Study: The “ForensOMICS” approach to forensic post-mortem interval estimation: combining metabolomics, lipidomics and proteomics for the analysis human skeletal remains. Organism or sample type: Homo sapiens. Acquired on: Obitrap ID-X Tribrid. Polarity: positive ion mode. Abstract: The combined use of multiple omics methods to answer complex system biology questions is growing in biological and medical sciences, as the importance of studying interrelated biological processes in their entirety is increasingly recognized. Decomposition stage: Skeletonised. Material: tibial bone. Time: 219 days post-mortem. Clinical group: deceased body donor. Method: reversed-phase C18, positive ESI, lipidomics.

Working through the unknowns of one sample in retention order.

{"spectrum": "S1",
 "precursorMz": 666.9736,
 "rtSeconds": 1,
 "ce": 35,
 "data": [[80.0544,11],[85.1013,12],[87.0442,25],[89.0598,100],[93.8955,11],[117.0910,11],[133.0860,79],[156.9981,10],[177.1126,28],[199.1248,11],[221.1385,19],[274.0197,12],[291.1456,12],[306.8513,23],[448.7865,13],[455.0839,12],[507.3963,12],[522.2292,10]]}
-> Small ions: 117.0910 C6H13O2+, 89.0598 C4H9O2+, 87.0442 C4H7O2+, 85.1013 C6H13+. Possible markers: 89.0598 (polyethylene glycol unit).

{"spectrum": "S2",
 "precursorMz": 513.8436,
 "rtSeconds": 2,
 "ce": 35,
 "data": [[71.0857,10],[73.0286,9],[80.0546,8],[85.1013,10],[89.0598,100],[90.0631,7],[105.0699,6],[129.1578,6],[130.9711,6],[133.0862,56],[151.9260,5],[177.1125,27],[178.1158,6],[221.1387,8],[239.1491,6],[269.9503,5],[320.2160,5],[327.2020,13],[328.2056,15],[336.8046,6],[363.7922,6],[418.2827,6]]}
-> Small ions: 105.0699 C8H9+, 89.0598 C4H9O2+, 85.1013 C6H13+, 73.0286 C3H5O2+, 71.0857 C5H11+. Possible markers: 89.0598 (polyethylene glycol unit).

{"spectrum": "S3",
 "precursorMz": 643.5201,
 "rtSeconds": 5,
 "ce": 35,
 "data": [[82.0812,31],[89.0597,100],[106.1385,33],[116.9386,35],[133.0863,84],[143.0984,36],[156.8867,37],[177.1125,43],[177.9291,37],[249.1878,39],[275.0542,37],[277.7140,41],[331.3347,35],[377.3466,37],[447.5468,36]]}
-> Ion formula probably C36H72N2O5P+. This spectrum alone may not be enough to confirm it. The spectrum may be mixed.

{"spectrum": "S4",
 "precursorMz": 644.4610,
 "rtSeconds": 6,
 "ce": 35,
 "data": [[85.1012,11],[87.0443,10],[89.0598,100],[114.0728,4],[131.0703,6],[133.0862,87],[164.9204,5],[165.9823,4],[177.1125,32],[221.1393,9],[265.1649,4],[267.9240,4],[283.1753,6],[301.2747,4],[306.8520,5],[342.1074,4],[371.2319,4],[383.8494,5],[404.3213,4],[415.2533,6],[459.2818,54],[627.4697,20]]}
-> Small ions: 131.0703 C6H11O3+, 89.0598 C4H9O2+, 87.0443 C4H7O2+, 85.1012 C6H13+. Possible markers: 89.0598 (polyethylene glycol unit). The spectrum may be mixed.

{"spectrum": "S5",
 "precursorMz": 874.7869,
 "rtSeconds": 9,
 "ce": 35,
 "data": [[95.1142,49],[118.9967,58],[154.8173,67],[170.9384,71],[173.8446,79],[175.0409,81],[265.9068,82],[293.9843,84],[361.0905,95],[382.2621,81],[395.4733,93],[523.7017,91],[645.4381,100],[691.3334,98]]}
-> Composition C55H104NO6+; not identified further. This scan alone may not settle the call. Some main peaks are unassigned, so the spectrum may be mixed.

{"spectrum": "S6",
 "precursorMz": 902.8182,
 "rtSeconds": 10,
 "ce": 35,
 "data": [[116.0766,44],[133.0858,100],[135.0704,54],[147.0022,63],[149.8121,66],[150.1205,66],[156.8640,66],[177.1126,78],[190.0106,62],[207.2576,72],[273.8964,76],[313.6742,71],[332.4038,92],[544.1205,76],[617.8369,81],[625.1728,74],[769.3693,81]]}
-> C57H108NO6+; most likely C57H104O6 as [M+NH4]+. No structure assigned. Some main peaks are unassigned, so the spectrum may be mixed. The spectrum may be mixed.

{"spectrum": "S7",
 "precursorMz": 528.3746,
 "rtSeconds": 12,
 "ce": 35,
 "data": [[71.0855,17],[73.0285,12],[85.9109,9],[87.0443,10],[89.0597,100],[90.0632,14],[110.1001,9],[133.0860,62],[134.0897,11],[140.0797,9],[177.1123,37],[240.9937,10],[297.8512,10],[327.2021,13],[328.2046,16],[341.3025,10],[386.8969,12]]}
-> Formula candidates: C25H54NO10+, score 0.25. Small ions: 89.0597 C4H9O2+, 87.0443 C4H7O2+, 73.0285 C3H5O2+, 71.0855 C5H11+. Possible markers: 89.0597 (polyethylene glycol unit).

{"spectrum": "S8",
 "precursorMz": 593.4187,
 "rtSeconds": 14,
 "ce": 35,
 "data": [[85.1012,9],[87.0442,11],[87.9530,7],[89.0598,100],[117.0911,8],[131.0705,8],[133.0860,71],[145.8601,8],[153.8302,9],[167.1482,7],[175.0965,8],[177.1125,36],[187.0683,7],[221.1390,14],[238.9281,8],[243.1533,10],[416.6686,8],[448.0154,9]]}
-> Formula candidates: C31H62O8P+, score 0.71. The first would be C31H61O8P as [M+H]+. If C31H62O8P+: assigned ions: 175.0965 C8H15O4+, 131.0705 C6H11O3+, 117.0911 C6H13O2+, 87.0442 C4H7O2+, 85.1012 C6H13+.
